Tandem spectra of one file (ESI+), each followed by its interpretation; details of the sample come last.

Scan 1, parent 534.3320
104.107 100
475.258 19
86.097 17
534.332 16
Probably LPC O-17:0, C25H54NO6P, as [M+K]+. This ion alone may not settle the call.
Peak formulas, by exact mass: m/z 534.332 precursor; m/z 475.258 C22H45KO6P+ (C3H9N lost); m/z 104.107 C5H14NO+; m/z 86.097 C5H12N+

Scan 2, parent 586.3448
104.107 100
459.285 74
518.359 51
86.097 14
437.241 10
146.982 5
Low-mass fragments fit 104.107 C5H14NO+, 86.097 C5H12N+. Often a marker: 104.107 (choline); isomers are possible. Formula: undetermined. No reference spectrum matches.

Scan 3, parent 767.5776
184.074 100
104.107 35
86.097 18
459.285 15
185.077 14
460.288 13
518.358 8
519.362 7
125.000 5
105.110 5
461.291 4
Composition C44H81NO7P+; not identified further. The selected precursor is its M+1 isotope peak.

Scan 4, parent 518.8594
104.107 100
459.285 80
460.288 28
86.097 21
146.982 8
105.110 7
Low-mass fragments fit 104.107 C5H14NO+, 86.097 C5H12N+. Often a marker: 104.107 (choline), 86.097 (leucine or isoleucine immonium); isomers are possible. Formula: undetermined. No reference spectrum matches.

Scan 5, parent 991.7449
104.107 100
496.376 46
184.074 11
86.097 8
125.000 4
Tentative composition C50H109N2O12P2+.
Peak formulas, by exact mass: m/z 496.376 C25H55NO6P+; m/z 184.074 C5H15NO4P+; m/z 125.000 C2H6O4P+; m/z 104.107 C5H14NO+; m/z 86.097 C5H12N+

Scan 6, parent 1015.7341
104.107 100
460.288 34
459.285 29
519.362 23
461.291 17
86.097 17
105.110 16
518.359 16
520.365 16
Low-mass fragments fit 104.107 C5H14NO+, 86.097 C5H12N+. Often a marker: 104.107 (choline), 86.097 (leucine or isoleucine immonium); isomers are possible. Formula: undetermined. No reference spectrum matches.

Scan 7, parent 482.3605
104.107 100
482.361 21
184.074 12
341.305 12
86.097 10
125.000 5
Probably LPC O-16:0, C24H52NO6P, as [M+H]+.
Peak formulas, by exact mass: m/z 482.361 precursor; m/z 341.305 C21H41O3+; m/z 184.074 C5H15NO4P+; m/z 125.000 C2H6O4P+; m/z 104.107 C5H14NO+; m/z 86.097 C5H12N+

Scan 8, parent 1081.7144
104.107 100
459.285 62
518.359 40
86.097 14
Low-mass fragments fit 104.107 C5H14NO+, 86.097 C5H12N+. Often a marker: 104.107 (choline); isomers are possible. Formula: undetermined. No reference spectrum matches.

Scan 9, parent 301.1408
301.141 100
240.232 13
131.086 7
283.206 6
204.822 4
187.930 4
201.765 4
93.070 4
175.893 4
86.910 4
Tentative composition C16H22NaO4+. The call may need more than this one scan.

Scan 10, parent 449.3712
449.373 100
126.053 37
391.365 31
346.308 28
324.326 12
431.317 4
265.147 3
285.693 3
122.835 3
Tentatively carboxymethyl-dimethyl-[3-(octadecanoylamino)propyl]azanium, CCCCCCCCCCCCCCCCCC(=O)NCCC[N+](C)(C)CC(=O)[O-] or a related isomer (C25H50N2O3, [M+Na]+).

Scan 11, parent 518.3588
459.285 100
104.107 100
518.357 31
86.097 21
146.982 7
Probably LPC O-17:0, C25H54NO6P, as [M+Na]+.
Peak formulas, by exact mass: m/z 518.357 precursor; m/z 459.285 C22H45NaO6P+ (C3H9N lost); m/z 146.982 C2H5NaO4P+; m/z 104.107 C5H14NO+; m/z 86.097 C5H12N+

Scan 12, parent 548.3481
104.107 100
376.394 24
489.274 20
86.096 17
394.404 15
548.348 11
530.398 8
A weak lead: LPC O-18:0, C26H56NO6P, [M+K]+. This ion alone may not settle the call.
Peak formulas, by exact mass: m/z 548.348 precursor; m/z 489.274 C23H47KO6P+ (C3H9N lost); m/z 104.107 C5H14NO+; m/z 86.096 C5H12N+

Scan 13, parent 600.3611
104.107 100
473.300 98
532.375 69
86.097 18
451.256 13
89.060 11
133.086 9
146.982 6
Low-mass fragments fit 133.086 C6H13O3+, 104.107 C5H14NO+, 89.060 C4H9O2+, 86.097 C5H12N+. Often a marker: 104.107 (choline), 86.097 (leucine or isoleucine immonium); isomers are possible. Formula candidates: C31H51N3NaO7+ (89% of fragment height). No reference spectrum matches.

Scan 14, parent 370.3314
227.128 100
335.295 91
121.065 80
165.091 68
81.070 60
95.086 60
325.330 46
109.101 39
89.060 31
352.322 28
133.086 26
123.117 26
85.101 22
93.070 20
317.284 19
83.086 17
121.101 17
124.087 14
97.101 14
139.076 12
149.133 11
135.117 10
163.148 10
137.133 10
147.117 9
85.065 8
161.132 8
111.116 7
Tentative composition C22H44NO3+.
Peak formulas, by exact mass: m/z 352.322 C22H42NO2+ (H2O lost); m/z 335.295 C22H39O2+ (H2O + NH3 lost); m/z 317.284 C22H37O+ (2 H2O + NH3 lost); m/z 165.091 C10H13O2+; m/z 163.148 C12H19+; m/z 161.132 C12H17+; m/z 149.133 C11H17+; m/z 147.117 C11H15+; m/z 139.076 C8H11O2+; m/z 137.133 C10H17+; m/z 135.117 C10H15+; m/z 123.117 C9H15+; m/z 121.101 C9H13+; m/z 121.065 C8H9O+; m/z 111.116 C8H15+; m/z 109.101 C8H13+; m/z 97.101 C7H13+; m/z 95.086 C7H11+; m/z 93.070 C7H9+; m/z 85.101 C6H13+; m/z 85.065 C5H9O+; m/z 83.086 C6H11+; m/z 81.070 C6H9+

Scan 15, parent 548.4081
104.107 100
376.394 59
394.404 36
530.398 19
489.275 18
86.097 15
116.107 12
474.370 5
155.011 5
A weak lead: LPE O-24:2, C29H58NO6P, [M+H]+.
Peak formulas, by exact mass: m/z 530.398 C29H57NO5P+ (H2O lost); m/z 394.404 C26H52NO+; m/z 376.394 C26H50N+; m/z 155.011 C3H8O5P+; m/z 116.107 C6H14NO+; m/z 104.107 C5H14NO+; m/z 86.097 C5H12N+

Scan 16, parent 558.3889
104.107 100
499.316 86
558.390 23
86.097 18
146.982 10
C28H58NNaO6P+; most likely C28H58NO6P as [M+Na]+. No structure assigned. Class: Glycerophospholipids.
Peak formulas, by exact mass: m/z 558.390 precursor; m/z 499.316 C25H49NaO6P+ (C3H9N lost); m/z 146.982 C2H5NaO4P+; m/z 104.107 C5H14NO+; m/z 86.097 C5H12N+

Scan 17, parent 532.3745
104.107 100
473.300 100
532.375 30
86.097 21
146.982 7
Probably LPC O-18:0, C26H56NO6P, as [M+Na]+.
Peak formulas, by exact mass: m/z 532.375 precursor; m/z 473.300 C23H47NaO6P+ (C3H9N lost); m/z 146.982 C2H5NaO4P+; m/z 104.107 C5H14NO+; m/z 86.097 C5H12N+

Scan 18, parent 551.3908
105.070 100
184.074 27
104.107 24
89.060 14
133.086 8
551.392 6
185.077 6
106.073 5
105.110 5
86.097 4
Probably LPC 20:1, C28H56NO7P, as [M+H]+. The selected precursor is its M+1 isotope peak.

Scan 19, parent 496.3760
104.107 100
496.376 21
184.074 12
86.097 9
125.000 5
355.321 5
Probably LPC O-17:0, C25H54NO6P, as [M+H]+.
Peak formulas, by exact mass: m/z 496.376 precursor; m/z 355.321 C22H43O3+; m/z 184.074 C5H15NO4P+; m/z 125.000 C2H6O4P+; m/z 104.107 C5H14NO+; m/z 86.097 C5H12N+

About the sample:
Acquired on: Q Exactive
Preparation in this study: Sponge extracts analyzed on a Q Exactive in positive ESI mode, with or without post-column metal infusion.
Sample: material: sponge extract; method: positive mode, no metal infusion
Dataset: 06102022 QE pos-mode
Accession: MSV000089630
